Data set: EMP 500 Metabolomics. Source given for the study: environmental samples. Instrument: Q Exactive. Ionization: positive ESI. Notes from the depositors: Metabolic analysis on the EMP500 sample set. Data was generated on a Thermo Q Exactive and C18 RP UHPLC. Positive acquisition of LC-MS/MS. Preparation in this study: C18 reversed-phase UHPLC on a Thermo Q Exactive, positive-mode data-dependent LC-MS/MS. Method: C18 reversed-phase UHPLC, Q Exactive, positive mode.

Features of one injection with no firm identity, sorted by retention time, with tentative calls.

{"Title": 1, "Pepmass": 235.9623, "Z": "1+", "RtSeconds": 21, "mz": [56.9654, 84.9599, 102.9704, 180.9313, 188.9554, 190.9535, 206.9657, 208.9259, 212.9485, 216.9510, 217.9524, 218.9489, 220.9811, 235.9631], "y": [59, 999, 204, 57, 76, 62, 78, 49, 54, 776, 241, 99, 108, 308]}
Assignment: Likely inorganic or metal-containing ion.

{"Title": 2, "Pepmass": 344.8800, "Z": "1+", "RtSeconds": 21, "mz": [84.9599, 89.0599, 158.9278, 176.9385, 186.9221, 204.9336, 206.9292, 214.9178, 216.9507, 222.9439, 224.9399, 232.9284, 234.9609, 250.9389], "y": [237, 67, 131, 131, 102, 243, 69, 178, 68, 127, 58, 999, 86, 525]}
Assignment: Likely inorganic or metal-containing ion.

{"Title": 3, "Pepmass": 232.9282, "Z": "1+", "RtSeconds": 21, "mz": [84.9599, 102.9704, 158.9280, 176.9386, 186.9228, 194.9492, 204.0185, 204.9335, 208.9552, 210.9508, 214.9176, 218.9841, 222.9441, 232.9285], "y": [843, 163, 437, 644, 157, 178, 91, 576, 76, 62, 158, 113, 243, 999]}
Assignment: Likely inorganic or metal-containing ion.

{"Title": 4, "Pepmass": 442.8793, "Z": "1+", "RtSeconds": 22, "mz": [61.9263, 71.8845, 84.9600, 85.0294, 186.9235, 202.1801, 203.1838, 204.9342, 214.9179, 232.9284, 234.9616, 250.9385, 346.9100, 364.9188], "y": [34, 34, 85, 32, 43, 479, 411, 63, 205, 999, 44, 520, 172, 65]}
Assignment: Likely inorganic or metal-containing ion.

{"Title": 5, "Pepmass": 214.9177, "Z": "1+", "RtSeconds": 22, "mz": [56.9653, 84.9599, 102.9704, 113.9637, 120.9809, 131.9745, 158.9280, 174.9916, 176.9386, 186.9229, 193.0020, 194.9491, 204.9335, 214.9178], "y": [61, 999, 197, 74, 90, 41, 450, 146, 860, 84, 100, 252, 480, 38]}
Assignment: Likely inorganic or metal-containing ion.

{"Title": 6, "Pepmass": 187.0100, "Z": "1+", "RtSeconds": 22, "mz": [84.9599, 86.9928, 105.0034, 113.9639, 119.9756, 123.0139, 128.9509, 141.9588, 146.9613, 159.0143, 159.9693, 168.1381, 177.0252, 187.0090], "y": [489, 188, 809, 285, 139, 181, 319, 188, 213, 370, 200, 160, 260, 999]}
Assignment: Neutral losses: CO to 159.0143. No formula scored well. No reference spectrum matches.

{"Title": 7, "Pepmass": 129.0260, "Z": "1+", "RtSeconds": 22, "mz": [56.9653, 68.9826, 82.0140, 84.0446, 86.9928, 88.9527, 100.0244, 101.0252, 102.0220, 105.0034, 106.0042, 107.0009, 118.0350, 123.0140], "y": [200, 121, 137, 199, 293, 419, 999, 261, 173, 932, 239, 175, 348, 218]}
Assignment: Fragments with one fitting formula: 84.0446 C4H6NO+. No formula scored well. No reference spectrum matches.

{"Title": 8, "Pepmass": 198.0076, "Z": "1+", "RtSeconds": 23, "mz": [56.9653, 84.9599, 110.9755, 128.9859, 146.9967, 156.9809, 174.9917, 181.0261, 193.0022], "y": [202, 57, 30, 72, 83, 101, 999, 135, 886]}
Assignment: Likely calcium adduct ion: CaC6H8NO4+.

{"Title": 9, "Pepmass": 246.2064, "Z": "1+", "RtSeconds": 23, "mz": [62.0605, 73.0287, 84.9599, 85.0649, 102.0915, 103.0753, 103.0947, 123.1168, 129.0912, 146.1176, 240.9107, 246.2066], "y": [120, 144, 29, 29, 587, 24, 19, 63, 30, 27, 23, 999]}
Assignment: [M+H]+ of C13H27NO3, probably CC1(C)CC(OCCO)CC(C)(C)N1CCO.
Possible structures for C13H27NO3 [M+H]+ (probability): CC1(C)CC(OCCO)CC(C)(C)N1CCO 72% | 1,3-bis(2-hydroxyethyl)-2,2,6,6-tetramethylpiperidin-4-ol, CC1(C)CC(O)C(CCO)C(C)(C)N1CCO 3% | not listed 25%
Peak formulas, by exact mass: 246.2066: precursor | 146.1176: C7H16NO2+ | 129.0912: C7H13O2+ | 123.1168: C9H15+ | 103.0753: C5H11O2+ | 102.0915: C5H12NO+ | 85.0649: C5H9O+ | 73.0287: C3H5O2+ | 62.0605: C2H8NO+

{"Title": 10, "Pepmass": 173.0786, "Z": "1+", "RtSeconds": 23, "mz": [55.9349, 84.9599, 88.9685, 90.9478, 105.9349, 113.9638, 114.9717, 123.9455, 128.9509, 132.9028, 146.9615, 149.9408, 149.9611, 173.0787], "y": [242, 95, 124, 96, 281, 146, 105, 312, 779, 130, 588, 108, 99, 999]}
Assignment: Ion formula C6H14NaO4+; adduct and structure open. Another ion of the same compound would help confirm this. Much of the strong signal is not assigned to this ion.

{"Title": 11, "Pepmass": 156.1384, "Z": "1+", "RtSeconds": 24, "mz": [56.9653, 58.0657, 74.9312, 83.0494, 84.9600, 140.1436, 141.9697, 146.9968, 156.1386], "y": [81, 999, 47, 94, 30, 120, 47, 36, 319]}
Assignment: [M+H]+ of C9H17NO; best candidate, uncertain: Triacetonamine, CC1(C)CC(=O)CC(C)(C)N1. Class: Piperidines.
Possible structures for C9H17NO [M+H]+ (probability): Triacetonamine, CC1(C)CC(=O)CC(C)(C)N1 65% | 2,2,6,6-tetramethylpiperidin-3-one, CC1(C)CCC(=O)C(C)(C)N1 3% | not listed 32%
Peak formulas, by exact mass: 156.1386: precursor | 83.0494: C5H7O+ loss of C4H11N | 58.0657: C3H8N+ loss of C6H10O

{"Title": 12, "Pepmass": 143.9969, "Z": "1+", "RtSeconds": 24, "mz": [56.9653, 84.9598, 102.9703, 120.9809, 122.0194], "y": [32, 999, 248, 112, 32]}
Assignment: Likely inorganic or metal-containing ion.

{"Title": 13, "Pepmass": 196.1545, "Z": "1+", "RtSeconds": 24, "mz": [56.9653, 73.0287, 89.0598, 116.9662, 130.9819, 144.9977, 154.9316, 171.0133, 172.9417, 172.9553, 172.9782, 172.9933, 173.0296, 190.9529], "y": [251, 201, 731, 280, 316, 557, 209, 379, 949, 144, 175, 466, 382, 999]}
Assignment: Tentative composition C8H22NO4+. Much of the strong signal is not assigned to this ion.

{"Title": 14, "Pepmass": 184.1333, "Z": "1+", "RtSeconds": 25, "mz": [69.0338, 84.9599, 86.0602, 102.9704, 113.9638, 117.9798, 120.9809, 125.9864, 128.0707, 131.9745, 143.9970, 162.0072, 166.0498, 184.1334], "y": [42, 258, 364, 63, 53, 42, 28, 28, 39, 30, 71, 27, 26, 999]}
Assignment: Tentative composition C10H18NO2+.

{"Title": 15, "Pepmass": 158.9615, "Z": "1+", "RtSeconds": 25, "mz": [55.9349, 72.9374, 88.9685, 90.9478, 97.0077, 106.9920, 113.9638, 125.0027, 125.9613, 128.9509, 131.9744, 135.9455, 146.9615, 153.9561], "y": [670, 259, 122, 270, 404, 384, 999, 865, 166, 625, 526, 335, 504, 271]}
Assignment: Likely inorganic or metal-containing ion.

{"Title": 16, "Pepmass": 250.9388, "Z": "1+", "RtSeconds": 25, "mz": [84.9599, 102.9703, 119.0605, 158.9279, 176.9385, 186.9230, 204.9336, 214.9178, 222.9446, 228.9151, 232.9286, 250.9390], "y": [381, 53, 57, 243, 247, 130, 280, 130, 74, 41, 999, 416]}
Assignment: Likely inorganic or metal-containing ion.

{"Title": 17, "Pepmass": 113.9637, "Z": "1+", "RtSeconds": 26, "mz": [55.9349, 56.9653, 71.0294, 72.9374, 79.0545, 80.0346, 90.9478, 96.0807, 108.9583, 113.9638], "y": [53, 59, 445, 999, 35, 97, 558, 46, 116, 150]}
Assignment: Likely iron adduct ion: FeC2H4NO+.

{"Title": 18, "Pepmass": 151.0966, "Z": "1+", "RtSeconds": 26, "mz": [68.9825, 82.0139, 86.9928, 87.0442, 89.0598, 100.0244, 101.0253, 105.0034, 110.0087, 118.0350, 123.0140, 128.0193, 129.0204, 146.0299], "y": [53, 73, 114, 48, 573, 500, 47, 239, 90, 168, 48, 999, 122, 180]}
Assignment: Ion formula C6H15O4+; adduct and structure open. Much of the strong signal is not assigned to this ion.

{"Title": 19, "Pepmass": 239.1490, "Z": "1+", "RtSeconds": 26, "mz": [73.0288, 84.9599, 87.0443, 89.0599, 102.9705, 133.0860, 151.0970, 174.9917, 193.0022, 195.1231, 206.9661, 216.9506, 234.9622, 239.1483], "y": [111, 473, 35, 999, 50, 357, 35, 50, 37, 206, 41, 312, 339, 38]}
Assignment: [M+H]+ of C10H22O6; probably pentaethylene glycol, OCCOCCOCCOCCOCCO or a near isomer. Class: Organooxygen compounds.
Possible structures for C10H22O6 [M+H]+ (probability): pentaethylene glycol, OCCOCCOCCOCCOCCO 43% | not listed 57%
Peak formulas, by exact mass: 239.1483: precursor | 195.1231: C8H19O5+ loss of C2H4O | 133.0860: C6H13O3+ | 89.0599: C4H9O2+ | 73.0288: C3H5O2+

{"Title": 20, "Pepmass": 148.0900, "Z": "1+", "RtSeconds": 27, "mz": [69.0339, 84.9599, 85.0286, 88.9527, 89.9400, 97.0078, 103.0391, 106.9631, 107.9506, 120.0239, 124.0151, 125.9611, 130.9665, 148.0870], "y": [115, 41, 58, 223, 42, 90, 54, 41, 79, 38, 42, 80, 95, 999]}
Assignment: No formula scored well. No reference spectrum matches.

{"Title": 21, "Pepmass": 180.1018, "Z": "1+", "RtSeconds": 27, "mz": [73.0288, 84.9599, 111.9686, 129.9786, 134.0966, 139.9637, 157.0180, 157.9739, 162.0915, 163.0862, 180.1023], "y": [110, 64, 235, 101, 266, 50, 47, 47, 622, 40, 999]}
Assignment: Ion C10H14NO2+, likely [M+H]+ of C10H13NO2; structure open.
Peak formulas, by exact mass: 180.1023: precursor | 162.0915: C10H12NO+ loss of H2O | 134.0966: C9H12N+ loss of CH2O2 | 73.0288: C3H5O2+

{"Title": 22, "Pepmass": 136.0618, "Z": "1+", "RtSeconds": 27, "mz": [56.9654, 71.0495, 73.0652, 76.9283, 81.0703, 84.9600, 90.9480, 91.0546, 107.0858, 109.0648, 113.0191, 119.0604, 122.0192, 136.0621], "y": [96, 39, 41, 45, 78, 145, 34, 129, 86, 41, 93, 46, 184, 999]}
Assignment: Tentative composition C5H6N5+.

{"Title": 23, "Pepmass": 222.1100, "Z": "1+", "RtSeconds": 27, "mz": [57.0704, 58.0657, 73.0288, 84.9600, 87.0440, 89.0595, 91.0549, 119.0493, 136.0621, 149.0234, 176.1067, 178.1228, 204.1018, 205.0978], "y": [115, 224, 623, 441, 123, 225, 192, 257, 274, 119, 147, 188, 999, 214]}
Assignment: Fragments with one fitting formula: 89.0595 C4H9O2+, 87.0440 C4H7O2+, 73.0288 C3H5O2+, 58.0657 C3H8N+, 57.0704 C4H9+. No formula scored well. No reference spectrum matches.

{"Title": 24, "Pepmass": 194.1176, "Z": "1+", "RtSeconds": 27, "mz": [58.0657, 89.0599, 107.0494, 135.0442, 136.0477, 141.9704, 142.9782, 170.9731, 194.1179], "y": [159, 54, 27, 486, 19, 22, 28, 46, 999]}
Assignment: Ion C11H16NO2+, likely [M]+ of C11H16NO2; structure open.
Possible structures for C11H16NO2 [M]+ (probability): (4-carboxyphenyl)methyl-trimethylazanium, C[N+](C)(C)Cc1ccc(C(=O)O)cc1 57% | (3-carboxyphenyl)methyl-trimethylazanium, C[N+](C)(C)Cc1cccc(C(=O)O)c1 6% | not listed 37%
Peak formulas, by exact mass: 194.1179: precursor | 135.0442: C8H7O2+ loss of C3H9N | 107.0494: C7H7O+ loss of C4H9NO | 58.0657: C3H8N+

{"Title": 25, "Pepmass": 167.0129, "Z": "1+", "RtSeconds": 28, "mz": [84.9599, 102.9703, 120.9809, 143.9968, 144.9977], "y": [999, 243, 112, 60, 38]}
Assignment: Likely inorganic or metal-containing ion.

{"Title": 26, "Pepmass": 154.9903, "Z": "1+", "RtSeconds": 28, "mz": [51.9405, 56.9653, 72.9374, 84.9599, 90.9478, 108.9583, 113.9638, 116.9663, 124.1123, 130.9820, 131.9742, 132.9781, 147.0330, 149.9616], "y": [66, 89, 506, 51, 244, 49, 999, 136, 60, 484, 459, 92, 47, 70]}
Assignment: Likely inorganic or metal-containing ion.

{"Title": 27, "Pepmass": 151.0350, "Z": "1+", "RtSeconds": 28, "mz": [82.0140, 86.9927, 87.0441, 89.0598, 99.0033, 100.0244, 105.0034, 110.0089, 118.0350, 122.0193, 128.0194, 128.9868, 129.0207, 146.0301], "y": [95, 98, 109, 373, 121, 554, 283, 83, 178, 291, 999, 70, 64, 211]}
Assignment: Likely magnesium adduct ion: MgC5H7N2O2+. This scan alone may not settle the call.

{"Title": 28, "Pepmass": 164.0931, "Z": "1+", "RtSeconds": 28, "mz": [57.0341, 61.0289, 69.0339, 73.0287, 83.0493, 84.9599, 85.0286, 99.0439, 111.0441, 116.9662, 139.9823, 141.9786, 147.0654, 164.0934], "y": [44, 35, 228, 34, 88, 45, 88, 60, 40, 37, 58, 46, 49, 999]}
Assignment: Neutral losses: C3H9NO2 to 73.0287. Fragments with one fitting formula: 73.0287 C3H5O2+, 61.0289 C2H5O2+, 57.0341 C3H5O+. No formula scored well. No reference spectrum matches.

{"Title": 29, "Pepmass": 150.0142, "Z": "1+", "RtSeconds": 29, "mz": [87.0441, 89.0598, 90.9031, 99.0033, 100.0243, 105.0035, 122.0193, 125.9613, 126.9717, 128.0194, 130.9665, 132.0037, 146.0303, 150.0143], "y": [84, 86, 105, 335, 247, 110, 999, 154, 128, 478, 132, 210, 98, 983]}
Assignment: Neutral losses: H2O to 132.0037, CO to 122.0193. No formula scored well. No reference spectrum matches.
